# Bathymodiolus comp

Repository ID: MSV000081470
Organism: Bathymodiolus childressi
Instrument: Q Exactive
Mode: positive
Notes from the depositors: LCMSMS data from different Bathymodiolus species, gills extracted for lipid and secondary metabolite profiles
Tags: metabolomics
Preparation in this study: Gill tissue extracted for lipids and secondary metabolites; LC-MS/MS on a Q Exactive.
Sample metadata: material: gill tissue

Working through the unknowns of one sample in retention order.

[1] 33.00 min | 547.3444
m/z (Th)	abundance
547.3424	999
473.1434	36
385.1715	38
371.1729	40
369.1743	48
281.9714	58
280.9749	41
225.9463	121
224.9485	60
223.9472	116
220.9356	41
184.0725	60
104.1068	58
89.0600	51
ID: Low-mass fragments fit 104.1068 C5H14NO+, 89.0600 C4H9O2+. Often a marker: 104.1068 (choline), 89.0600 (polyethylene glycol unit); isomers are possible.

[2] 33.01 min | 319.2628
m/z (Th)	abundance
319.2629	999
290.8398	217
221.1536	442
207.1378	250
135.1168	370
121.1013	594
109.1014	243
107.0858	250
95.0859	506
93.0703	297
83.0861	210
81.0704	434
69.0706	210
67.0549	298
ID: A weak lead: FA 21:4, C21H34O2, [M+H]+. Estimated probability 0.51.
Annotated peaks: m/z 319.2629 precursor; m/z 221.1536 C14H21O2+ loss of C7H14; m/z 207.1378 C13H19O2+; m/z 135.1168 C10H15+; m/z 121.1013 C9H13+; m/z 109.1014 C8H13+; m/z 107.0858 C8H11+; m/z 95.0859 C7H11+; m/z 93.0703 C7H9+; m/z 83.0861 C6H11+; m/z 81.0704 C6H9+; m/z 69.0706 C5H9+; m/z 67.0549 C5H7+

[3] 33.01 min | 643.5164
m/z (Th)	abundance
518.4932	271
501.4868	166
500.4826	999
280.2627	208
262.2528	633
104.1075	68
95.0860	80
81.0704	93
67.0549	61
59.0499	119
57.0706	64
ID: [M+H]+ of C36H71N2O5P; a weak lead is CCCCCCCCCC=CCCC=CC(O)C(COP(=O)(O)CCN)NC(=O)CCCCCCCCCCCCCCC or something close to it. Class: Sphingolipids. Estimated probability 0.52.
Annotated peaks: m/z 518.4932 C34H64NO2+; m/z 500.4826 C34H62NO+; m/z 262.2528 C18H32N+; m/z 104.1075 C5H14NO+; m/z 95.0860 C7H11+; m/z 81.0704 C6H9+; m/z 67.0549 C5H7+; m/z 59.0499 C3H7O+; m/z 57.0706 C4H9+
Ranked candidates for C36H71N2O5P [M+H]+: 38% CCCCCCCCCC=CCCC=CC(O)C(COP(=O)(O)CCN)NC(=O)CCCCCCCCCCCCCCC; 62% other

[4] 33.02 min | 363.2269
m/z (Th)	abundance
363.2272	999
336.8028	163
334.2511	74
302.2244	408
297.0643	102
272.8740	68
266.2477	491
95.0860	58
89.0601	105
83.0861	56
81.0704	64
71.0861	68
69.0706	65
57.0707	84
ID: Low-mass fragments fit 95.0860 C7H11+, 89.0601 C4H9O2+, 83.0861 C6H11+, 81.0704 C6H9+, 71.0861 C5H11+, 69.0706 C5H9+. Often a marker: 89.0601 (polyethylene glycol unit); isomers are possible.

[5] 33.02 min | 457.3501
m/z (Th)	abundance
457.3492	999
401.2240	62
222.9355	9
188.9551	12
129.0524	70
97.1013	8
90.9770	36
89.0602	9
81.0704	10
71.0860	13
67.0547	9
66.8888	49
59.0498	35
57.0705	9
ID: Low-mass fragments fit 97.1013 C7H13+, 89.0602 C4H9O2+, 81.0704 C6H9+, 71.0860 C5H11+, 67.0547 C5H7+, 59.0498 C3H7O+, 57.0705 C4H9+.

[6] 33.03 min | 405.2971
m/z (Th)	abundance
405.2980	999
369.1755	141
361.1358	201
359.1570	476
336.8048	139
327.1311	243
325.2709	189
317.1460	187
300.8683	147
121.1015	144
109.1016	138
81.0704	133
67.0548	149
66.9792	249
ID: Low-mass fragments fit 121.1015 C9H13+, 109.1016 C8H13+, 81.0704 C6H9+, 67.0548 C5H7+.

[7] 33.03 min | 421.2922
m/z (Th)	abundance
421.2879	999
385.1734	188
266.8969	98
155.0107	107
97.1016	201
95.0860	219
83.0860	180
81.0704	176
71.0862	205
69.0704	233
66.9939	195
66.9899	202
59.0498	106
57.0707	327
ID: Low-mass fragments fit 97.1016 C7H13+, 95.0860 C7H11+, 83.0860 C6H11+, 81.0704 C6H9+, 71.0862 C5H11+, 69.0704 C5H9+, 59.0498 C3H7O+.

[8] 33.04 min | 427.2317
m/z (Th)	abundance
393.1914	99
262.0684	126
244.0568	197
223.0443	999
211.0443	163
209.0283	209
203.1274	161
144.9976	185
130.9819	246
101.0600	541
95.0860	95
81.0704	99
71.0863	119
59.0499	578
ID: Low-mass fragments fit 101.0600 C5H9O2+, 95.0860 C7H11+, 81.0704 C6H9+, 71.0863 C5H11+.

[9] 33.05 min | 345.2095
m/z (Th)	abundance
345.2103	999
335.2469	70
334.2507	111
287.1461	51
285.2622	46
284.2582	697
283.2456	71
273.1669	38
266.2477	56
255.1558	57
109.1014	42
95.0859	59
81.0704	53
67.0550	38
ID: Low-mass fragments fit 109.1014 C8H13+, 95.0859 C7H11+, 81.0704 C6H9+, 67.0550 C5H7+.

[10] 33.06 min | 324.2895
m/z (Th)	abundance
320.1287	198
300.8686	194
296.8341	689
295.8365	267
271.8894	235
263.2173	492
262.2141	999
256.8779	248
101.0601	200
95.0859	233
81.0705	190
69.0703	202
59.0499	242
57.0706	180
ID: Best ion formula, uncertain: C20H38NO2+.

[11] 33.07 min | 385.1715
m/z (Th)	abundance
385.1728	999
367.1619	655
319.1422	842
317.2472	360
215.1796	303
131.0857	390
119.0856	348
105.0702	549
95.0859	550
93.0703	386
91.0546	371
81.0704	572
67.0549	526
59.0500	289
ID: Precursor loses H2O to 367.1619. Low-mass fragments fit 131.0857 C10H11+, 119.0856 C9H11+, 105.0702 C8H9+, 95.0859 C7H11+, 93.0703 C7H9+, 91.0546 C7H7+, 81.0704 C6H9+, 67.0549 C5H7+. Often a marker: 91.0546 (benzyl or tropylium); isomers are possible.

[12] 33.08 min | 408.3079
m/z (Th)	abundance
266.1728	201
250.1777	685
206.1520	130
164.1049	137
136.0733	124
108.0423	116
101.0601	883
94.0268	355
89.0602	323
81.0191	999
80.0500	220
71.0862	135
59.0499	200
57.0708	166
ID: Low-mass fragments fit 101.0601 C5H9O2+, 89.0602 C4H9O2+, 80.0500 C5H6N+, 71.0862 C5H11+. Often a marker: 89.0602 (polyethylene glycol unit); isomers are possible.

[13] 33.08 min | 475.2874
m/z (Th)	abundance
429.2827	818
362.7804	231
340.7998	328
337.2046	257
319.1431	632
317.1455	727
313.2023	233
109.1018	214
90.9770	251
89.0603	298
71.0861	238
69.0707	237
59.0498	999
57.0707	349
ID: Precursor loses CH2O2 to 429.2827. Low-mass fragments fit 109.1018 C8H13+, 89.0603 C4H9O2+, 71.0861 C5H11+, 59.0498 C3H7O+. Often a marker: 89.0603 (polyethylene glycol unit); isomers are possible.

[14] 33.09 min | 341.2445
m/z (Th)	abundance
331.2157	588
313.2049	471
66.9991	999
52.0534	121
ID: The ion is C21H34NaO2+. This ion alone may not settle the call.

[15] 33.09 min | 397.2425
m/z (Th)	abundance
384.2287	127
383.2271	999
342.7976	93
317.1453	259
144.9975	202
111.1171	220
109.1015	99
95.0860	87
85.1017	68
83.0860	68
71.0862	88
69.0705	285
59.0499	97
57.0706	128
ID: Low-mass fragments fit 111.1171 C8H15+, 109.1015 C8H13+, 95.0860 C7H11+, 85.1017 C6H13+, 83.0860 C6H11+, 71.0862 C5H11+, 69.0705 C5H9+.

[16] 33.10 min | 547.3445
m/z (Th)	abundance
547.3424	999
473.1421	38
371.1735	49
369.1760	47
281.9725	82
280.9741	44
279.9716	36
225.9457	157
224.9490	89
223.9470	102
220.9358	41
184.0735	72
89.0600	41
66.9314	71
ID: Low-mass fragments fit 89.0600 C4H9O2+. Often a marker: 89.0600 (polyethylene glycol unit); isomers are possible.

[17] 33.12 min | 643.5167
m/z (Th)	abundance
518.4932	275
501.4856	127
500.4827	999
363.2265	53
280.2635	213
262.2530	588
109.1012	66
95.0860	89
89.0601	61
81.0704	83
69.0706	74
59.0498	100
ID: [M+H]+ of C36H71N2O5P; a weak lead is CCCCCCCCCC=CCCC=CC(O)C(COP(=O)(O)CCN)NC(=O)CCCCCCCCCCCCCCC or something close to it. Class: Sphingolipids. Estimated probability 0.52.
Annotated peaks: m/z 518.4932 C34H64NO2+; m/z 500.4827 C34H62NO+; m/z 280.2635 C18H34NO+; m/z 262.2530 C18H32N+; m/z 109.1012 C8H13+; m/z 95.0860 C7H11+; m/z 81.0704 C6H9+; m/z 69.0706 C5H9+; m/z 59.0498 C3H7O+
Ranked candidates for C36H71N2O5P [M+H]+: 38% CCCCCCCCCC=CCCC=CC(O)C(COP(=O)(O)CCN)NC(=O)CCCCCCCCCCCCCCC; 62% other

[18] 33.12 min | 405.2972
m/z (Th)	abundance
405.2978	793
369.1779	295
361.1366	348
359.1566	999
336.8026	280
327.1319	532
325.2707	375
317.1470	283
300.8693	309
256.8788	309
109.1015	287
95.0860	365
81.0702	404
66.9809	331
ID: The ion is C23H42NaO4+. This ion alone may not settle the call.

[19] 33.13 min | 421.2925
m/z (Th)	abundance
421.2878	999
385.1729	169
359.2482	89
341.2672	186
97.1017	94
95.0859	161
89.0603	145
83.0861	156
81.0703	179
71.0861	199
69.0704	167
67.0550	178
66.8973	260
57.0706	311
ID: Low-mass fragments fit 97.1017 C7H13+, 95.0859 C7H11+, 89.0603 C4H9O2+, 83.0861 C6H11+, 81.0703 C6H9+, 71.0861 C5H11+, 69.0704 C5H9+, 67.0550 C5H7+. Often a marker: 89.0603 (polyethylene glycol unit); isomers are possible.

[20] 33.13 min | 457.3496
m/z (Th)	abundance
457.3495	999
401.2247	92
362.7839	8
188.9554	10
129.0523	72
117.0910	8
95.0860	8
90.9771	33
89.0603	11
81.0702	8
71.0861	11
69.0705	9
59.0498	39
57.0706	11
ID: Low-mass fragments fit 117.0910 C6H13O2+, 95.0860 C7H11+, 89.0603 C4H9O2+, 81.0702 C6H9+, 71.0861 C5H11+, 69.0705 C5H9+, 59.0498 C3H7O+.

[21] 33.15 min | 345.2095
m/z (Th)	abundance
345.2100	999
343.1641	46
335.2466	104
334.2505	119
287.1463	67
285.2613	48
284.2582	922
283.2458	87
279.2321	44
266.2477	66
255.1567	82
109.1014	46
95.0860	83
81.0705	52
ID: Low-mass fragments fit 95.0860 C7H11+, 81.0705 C6H9+.

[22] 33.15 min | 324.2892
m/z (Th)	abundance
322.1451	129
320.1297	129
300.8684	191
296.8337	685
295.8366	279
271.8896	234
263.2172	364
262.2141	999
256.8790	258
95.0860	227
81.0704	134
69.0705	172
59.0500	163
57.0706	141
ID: Best ion formula, uncertain: C20H38NO2+. Much of the strong signal is not assigned to this ion.

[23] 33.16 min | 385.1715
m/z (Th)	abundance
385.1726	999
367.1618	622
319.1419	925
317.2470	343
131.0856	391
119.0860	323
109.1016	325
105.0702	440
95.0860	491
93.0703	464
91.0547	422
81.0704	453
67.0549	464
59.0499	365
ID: Precursor loses H2O to 367.1618. Candidate ion formulas, none certain: C16H25N4O7+, score 0.56. The first would be C16H24N4O7 as [M+H]+. Under C16H25N4O7+: fragment formulas: 367.1618 C16H23N4O6+, 319.1419 C15H19N4O4+, 131.0856 C10H11+, 119.0860 C9H11+, 109.1016 C8H13+, 105.0702 C8H9+, 95.0860 C7H11+, 93.0703 C7H9+, 91.0547 C7H7+, 81.0704 C6H9+, 67.0549 C5H7+, 59.0499 C3H7O+.

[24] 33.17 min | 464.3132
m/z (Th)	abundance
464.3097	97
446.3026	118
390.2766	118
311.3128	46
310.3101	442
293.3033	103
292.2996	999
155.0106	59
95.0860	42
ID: Ion C23H47NO6P+, likely [M+H]+ of C23H46NO6P; structure open.

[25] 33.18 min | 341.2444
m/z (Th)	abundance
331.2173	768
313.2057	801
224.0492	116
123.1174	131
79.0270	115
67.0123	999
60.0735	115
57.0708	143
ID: The ion is C21H34NaO2+. This ion alone may not settle the call.

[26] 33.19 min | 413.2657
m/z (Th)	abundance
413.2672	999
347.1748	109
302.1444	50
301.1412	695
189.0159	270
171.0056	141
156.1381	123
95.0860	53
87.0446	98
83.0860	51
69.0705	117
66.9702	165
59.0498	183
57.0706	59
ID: [M+Na]+ of C24H38O4; a weak lead is Diisooctyl phthalate, CC(C)CCCCCOC(=O)c1ccccc1C(=O)OCCCCCC(C)C or something close to it. Class: Benzene and substituted derivatives. Estimated probability 0.56.
Annotated peaks: m/z 413.2672 precursor; m/z 301.1412 C16H22NaO4+; m/z 189.0159 C8H6NaO4+; m/z 95.0860 C7H11+; m/z 87.0446 C4H7O2+; m/z 83.0860 C6H11+; m/z 69.0705 C5H9+; m/z 59.0498 C3H7O+; m/z 57.0706 C4H9+
Ranked candidates for C24H38O4 [M+Na]+: 30% Dioctyl Phthalate, CCCCCCCCOC(=O)c1ccccc1C(=O)OCCCCCCCC; 25% Diisooctyl phthalate, CC(C)CCCCCOC(=O)c1ccccc1C(=O)OCCCCCC(C)C; 45% other

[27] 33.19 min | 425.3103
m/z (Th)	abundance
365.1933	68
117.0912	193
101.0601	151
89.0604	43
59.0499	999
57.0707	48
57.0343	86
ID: Likely PPG (7), CC(O)COC(C)COC(C)COC(C)COC(C)COC(C)COC(C)CO (C21H44O8, [M+H]+). Estimated probability 0.71.
Annotated peaks: m/z 117.0912 C6H13O2+; m/z 101.0601 C5H9O2+; m/z 89.0604 C4H9O2+ from *COC(C)CO; m/z 59.0499 C3H7O+; m/z 57.0707 C4H9+; m/z 57.0343 C3H5O+
Ranked candidates for C21H44O8 [M+H]+: 71% PPG (7), CC(O)COC(C)COC(C)COC(C)COC(C)COC(C)COC(C)CO; 29% other

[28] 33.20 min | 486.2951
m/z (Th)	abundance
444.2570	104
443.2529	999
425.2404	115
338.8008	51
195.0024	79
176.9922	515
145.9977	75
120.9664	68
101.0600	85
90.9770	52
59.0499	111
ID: The ion is C23H46NNaO6P+.

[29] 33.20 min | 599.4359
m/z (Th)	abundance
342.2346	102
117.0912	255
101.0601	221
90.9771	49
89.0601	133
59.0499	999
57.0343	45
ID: [M+H]+ of C30H62O11; a weak lead is CC(O)COC(C)COC(C)COC(C)COC(C)COCC(C)OCC(C)OCC(C)OCC(C)OCC(C)O or something close to it. Class: Organooxygen compounds. Estimated probability 0.52.
Annotated peaks: m/z 117.0912 C6H13O2+; m/z 101.0601 C5H9O2+; m/z 89.0601 C4H9O2+; m/z 59.0499 C3H7O+; m/z 57.0343 C3H5O+
Ranked candidates for C30H62O11 [M+H]+: 30% PPG (10), CC(O)COC(C)COC(C)COC(C)COC(C)COC(C)COC(C)COC(C)COC(C)COC(C)CO; 13% CC(O)COC(C)COC(C)COC(C)COC(C)COCC(C)OCC(C)OCC(C)OCC(C)OCC(C)O; 57% other
